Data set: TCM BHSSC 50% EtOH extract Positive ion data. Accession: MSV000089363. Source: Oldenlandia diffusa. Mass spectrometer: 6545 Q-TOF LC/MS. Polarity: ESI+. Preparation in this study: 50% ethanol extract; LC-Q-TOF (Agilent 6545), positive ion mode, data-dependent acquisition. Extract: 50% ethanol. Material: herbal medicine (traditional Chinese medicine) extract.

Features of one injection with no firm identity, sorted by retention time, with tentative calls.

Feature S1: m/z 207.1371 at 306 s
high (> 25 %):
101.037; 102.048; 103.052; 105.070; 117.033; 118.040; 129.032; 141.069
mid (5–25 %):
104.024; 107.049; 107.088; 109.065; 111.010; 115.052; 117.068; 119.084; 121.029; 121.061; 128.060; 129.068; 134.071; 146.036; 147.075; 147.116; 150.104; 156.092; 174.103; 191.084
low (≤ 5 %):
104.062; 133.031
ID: Tentative composition C13H19O2+.
Chance of each structure for C13H18O2 [M+H]+: CCC(C)C(=O)OCCc1ccccc1: 0.06 | CC(C)CC(=O)OCCc1ccccc1: 0.05 | 3-(2,3-dimethylphenyl)-2-methyloxolan-3-ol, Cc1cccc(C2(O)CCOC2C)c1C: 0.03 | something else: 0.86
Fragment ions: 101.037 C8H5+ | 105.070 C8H9+ | 107.049 C7H7O+ | 109.065 C7H9O+ (C6H10O lost) | 119.084 C9H11+ (C4H8O2 lost) | 121.029 C7H5O2+ (C6H14 lost) | 141.069 C11H9+ (C2H10O2 lost) | 147.116 C11H15+ (C2H4O2 lost)

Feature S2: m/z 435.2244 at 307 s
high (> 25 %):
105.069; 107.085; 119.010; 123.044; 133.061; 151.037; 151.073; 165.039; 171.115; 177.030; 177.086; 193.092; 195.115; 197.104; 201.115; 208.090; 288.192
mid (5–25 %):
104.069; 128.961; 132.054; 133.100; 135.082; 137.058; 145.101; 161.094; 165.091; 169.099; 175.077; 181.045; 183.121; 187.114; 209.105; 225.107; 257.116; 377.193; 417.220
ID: Low-mass fragments fit 145.101 C11H13+, 133.100 C10H13+, 105.069 C8H9+, 104.069 C4H10NO2+. No confident formula. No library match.

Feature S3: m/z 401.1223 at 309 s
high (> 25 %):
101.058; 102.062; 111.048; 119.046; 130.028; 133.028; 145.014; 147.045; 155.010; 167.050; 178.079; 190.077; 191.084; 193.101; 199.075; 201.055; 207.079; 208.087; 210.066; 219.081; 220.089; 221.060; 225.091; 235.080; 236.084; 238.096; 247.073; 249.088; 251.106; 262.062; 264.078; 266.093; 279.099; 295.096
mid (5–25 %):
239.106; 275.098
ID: Tentative composition C21H21O8+.
Fragment ions: 101.058 C5H9O2+ | 133.028 C8H5O2+ | 147.045 C9H7O2+ | 191.084 C15H11+ | 193.101 C15H13+ | 199.075 C13H11O2+ | 201.055 C12H9O3+ | 207.079 C15H11O+ | 219.081 C16H11O+ | 221.060 C15H9O2+ | 225.091 C15H13O2+ | 235.080 C9H15O7+ | 239.106 C16H15O2+ | 247.073 C17H11O2+ | 249.088 C17H13O2+ | 251.106 C17H15O2+ | 279.099 C18H15O3+ | 295.096 C18H15O4+
